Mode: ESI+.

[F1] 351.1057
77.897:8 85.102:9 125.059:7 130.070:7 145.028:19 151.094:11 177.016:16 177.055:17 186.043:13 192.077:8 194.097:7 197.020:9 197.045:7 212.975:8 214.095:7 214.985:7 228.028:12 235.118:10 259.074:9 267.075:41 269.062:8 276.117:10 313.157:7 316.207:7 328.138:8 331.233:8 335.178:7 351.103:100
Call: Ion formula probably C15H20NaO8+. Elutes at 2.3 min.

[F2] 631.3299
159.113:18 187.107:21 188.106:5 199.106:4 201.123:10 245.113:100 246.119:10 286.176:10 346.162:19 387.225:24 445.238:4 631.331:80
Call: Likely formula C27H46N6O11 ([M+H]+, ion C27H47N6O11+). Likely class: Polypeptides. Elutes at 1.9 min.
Fragment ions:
159.113 C7H15N2O2+
187.107 C8H15N2O3+
188.106 C12H14NO+
201.123 C9H17N2O3+
286.176 C13H24N3O4+
631.331 C27H47N6O11+ precursor

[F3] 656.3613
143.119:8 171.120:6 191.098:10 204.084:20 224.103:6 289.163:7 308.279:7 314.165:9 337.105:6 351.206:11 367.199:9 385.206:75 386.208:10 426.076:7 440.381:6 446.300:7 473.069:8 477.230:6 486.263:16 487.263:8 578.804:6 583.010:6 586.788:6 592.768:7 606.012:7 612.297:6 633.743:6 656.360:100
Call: Likely formula C29H49N7O10 ([M+H]+, ion C29H50N7O10+). Likely class: Polypeptides. A better scan would help confirm this. Elutes at 2.0 min.
Candidates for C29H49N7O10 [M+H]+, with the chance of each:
CC(N)C(=O)NC(C(=O)NC(C(=O)N1CCCC1C(=O)N1CCCC1C(=O)NC(C(=O)NC(C)C(=O)O)C(C)O)C(C)O)C(C)C (in silico) 0.12
not listed 0.88
Fragment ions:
143.119 C7H15N2O+
224.103 C10H14N3O3+
477.230 C18H33N6O9+
486.263 C26H36N3O6+
487.263 C23H39N2O9+
612.297 C26H42N7O10+ (loss of C3H8)
656.360 C29H50N7O10+ precursor

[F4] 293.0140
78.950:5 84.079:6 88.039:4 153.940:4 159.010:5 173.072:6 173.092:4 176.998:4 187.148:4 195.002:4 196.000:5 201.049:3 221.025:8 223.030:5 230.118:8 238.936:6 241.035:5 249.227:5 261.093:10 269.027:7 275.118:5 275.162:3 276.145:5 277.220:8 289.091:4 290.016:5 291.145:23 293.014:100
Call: Ion formula probably C9H10N4NaO2S2+. A better scan would help confirm this. Elutes at 2.2 min.

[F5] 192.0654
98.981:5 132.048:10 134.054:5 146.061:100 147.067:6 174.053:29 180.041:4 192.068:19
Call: Tentatively (2-oxo-2,3-dihydro-1H-indol-3-yl)acetic acid, O=C(O)CC1C(O)=Nc2ccccc21 (C10H9NO3, [M+H]+). A better scan would help confirm this. Elutes at 2.1 min.
Candidates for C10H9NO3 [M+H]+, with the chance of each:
(2-oxo-2,3-dihydro-1H-indol-3-yl)acetic acid, O=C(O)CC1C(O)=Nc2ccccc21 0.57
5-hydroxyindole-3-acetic acid, O=C(O)Cc1c[nH]c2ccc(O)cc12 0.04
not listed 0.39
Fragment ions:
146.061 C9H8NO+ (loss of CH2O2)
192.068 C10H10NO3+ precursor

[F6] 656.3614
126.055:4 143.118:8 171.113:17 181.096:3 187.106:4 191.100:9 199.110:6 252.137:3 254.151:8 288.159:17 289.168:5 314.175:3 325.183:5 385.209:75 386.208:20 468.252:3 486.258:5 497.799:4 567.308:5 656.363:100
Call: Likely formula C29H49N7O10 ([M+H]+, ion C29H50N7O10+). Likely class: Polypeptides. A better scan would help confirm this. Elutes at 2.1 min.
Candidates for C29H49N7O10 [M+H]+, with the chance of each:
CC(N)C(=O)NC(C(=O)NC(C(=O)N1CCCC1C(=O)N1CCCC1C(=O)NC(C(=O)NC(C)C(=O)O)C(C)O)C(C)O)C(C)C (in silico) 0.12
not listed 0.88
Fragment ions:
126.055 C6H8NO2+
143.118 C7H15N2O+
171.113 C8H15N2O2+
181.096 C9H13N2O2+
254.151 C12H20N3O3+
325.183 C10H25N6O6+
386.208 C21H28N3O4+
656.363 C29H50N7O10+ precursor

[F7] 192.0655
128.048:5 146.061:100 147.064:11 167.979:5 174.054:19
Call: Tentatively (2-oxo-2,3-dihydro-1H-indol-3-yl)acetic acid, O=C(O)CC1C(O)=Nc2ccccc21 (C10H9NO3, [M+H]+). A better scan would help confirm this. Elutes at 2.2 min.
Candidates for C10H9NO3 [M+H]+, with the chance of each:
(2-oxo-2,3-dihydro-1H-indol-3-yl)acetic acid, O=C(O)CC1C(O)=Nc2ccccc21 0.57
5-hydroxyindole-3-acetic acid, O=C(O)Cc1c[nH]c2ccc(O)cc12 0.04
not listed 0.39
Fragment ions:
146.061 C9H8NO+ (loss of CH2O2)
174.054 C10H8NO2+ (loss of H2O)

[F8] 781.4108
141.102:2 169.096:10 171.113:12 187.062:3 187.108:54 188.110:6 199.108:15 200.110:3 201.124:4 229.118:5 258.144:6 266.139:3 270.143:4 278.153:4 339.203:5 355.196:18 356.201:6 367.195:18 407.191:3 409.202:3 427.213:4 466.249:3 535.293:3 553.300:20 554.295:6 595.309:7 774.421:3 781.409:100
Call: Ion formula probably C35H57N8O12+. Elutes at 2.0 min.
Fragment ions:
141.102 C7H13N2O+
171.113 C8H15N2O2+
187.062 C9H7N4O+
187.108 C8H15N2O3+
199.108 C9H15N2O3+
201.124 C9H17N2O3+
278.153 C19H20NO+
781.409 C35H57N8O12+ precursor

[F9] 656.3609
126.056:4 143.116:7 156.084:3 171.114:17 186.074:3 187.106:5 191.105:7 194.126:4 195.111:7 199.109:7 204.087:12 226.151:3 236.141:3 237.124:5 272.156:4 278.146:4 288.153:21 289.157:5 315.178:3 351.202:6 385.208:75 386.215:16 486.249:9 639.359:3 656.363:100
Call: Likely formula C29H49N7O10 ([M+H]+, ion C29H50N7O10+). Likely class: Polypeptides. A better scan would help confirm this. Elutes at 2.1 min.
Candidates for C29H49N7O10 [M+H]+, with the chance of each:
CC(N)C(=O)NC(C(=O)NC(C(=O)N1CCCC1C(=O)N1CCCC1C(=O)NC(C(=O)NC(C)C(=O)O)C(C)O)C(C)O)C(C)C (in silico) 0.12
not listed 0.88
Fragment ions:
126.056 C6H8NO2+
171.114 C8H15N2O2+
191.105 C8H11N6+
194.126 C5H16N5O3+
199.109 C9H15N2O3+
226.151 C6H20N5O4+
236.141 C12H18N3O2+
237.124 C12H17N2O3+
272.156 C7H22N5O6+
278.146 C9H20N5O5+
656.363 C29H50N7O10+ precursor

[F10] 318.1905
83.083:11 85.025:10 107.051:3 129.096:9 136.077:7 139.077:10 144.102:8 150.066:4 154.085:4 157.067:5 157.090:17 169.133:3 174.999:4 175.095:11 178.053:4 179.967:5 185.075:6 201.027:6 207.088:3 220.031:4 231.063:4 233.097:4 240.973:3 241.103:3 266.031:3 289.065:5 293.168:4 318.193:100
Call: Ion formula probably C15H28NO6+. Elutes at 2.1 min.

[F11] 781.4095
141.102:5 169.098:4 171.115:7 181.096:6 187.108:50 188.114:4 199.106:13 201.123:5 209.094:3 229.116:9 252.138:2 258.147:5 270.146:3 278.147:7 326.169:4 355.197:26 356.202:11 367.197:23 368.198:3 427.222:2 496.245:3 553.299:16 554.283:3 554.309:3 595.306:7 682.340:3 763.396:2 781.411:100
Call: Ion formula probably C35H57N8O12+. Elutes at 2.0 min.
Fragment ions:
141.102 C7H13N2O+
169.098 C8H13N2O2+
181.096 C9H13N2O2+
187.108 C8H15N2O3+
201.123 C9H17N2O3+
209.094 C10H13N2O3+
252.138 C17H18NO+
278.147 C9H20N5O5+
368.198 C21H26N3O3+
682.340 C30H48N7O11+ (loss of C5H9NO)
763.396 C35H55N8O11+ (loss of H2O)
781.411 C35H57N8O12+ precursor

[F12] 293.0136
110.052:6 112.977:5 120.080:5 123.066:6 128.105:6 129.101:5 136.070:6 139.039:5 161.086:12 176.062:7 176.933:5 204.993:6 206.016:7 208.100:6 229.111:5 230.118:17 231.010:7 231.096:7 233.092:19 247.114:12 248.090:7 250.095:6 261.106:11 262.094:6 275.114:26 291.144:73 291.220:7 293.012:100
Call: Ion formula probably C9H10N4NaO2S2+. A better scan would help confirm this. Some main peaks are unassigned, so the spectrum may be mixed. Elutes at 2.2 min.

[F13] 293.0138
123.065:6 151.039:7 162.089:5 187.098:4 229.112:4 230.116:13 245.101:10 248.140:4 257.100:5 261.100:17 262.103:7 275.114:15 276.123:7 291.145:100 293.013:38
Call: Ion formula probably C9H10N4NaO2S2+. A better scan would help confirm this. Some main peaks are unassigned, so the spectrum may be mixed. Elutes at 2.2 min.

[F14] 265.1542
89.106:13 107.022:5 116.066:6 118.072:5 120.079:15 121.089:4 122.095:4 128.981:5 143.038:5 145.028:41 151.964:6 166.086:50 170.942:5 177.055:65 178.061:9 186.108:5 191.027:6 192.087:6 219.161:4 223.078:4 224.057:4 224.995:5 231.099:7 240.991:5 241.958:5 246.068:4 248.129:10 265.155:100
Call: Likely Feruloylputrescine, COc1cc(C=CC(=O)NCCCCN)ccc1O or a close isomer (C14H20N2O3, [M+H]+). Elutes at 1.9 min.
Candidates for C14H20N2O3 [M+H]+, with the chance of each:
Feruloylputrescine, COc1cc(C=CC(=O)NCCCCN)ccc1O 0.45
COc1ccc(C=CC(=O)NCCCCN)cc1O 0.24
not listed 0.31
Fragment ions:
89.106 C4H13N2+
122.095 C8H12N+
145.028 C9H5O2+
166.086 C9H12NO2+ (loss of C5H9NO)
177.055 C10H9O3+ (loss of C4H12N2)
248.129 C14H18NO3+ (loss of NH3)
265.155 C14H21N2O3+ precursor

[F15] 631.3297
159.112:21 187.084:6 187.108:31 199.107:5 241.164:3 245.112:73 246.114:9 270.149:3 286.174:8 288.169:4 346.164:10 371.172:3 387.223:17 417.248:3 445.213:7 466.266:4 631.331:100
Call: Likely formula C27H46N6O11 ([M+H]+, ion C27H47N6O11+). Elutes at 1.9 min.
Fragment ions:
159.112 C7H15N2O2+
187.084 C6H11N4O3+
187.108 C8H15N2O3+
241.164 C6H21N6O4+
245.112 C10H17N2O5+
270.149 C17H20NO2+
371.172 C18H27O8+
445.213 C15H33N4O11+
631.331 C27H47N6O11+ precursor

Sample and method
Organism or sample type: Homo sapiens
Instrument: impact
Sample metadata: clinical group: healthy; material: feces; time: day 0; method: C18 reverse phase, ESI positive, Maxis Impact HD; extract: ethanol-water (9:1)
Dataset: Malawi Legume Study
Repository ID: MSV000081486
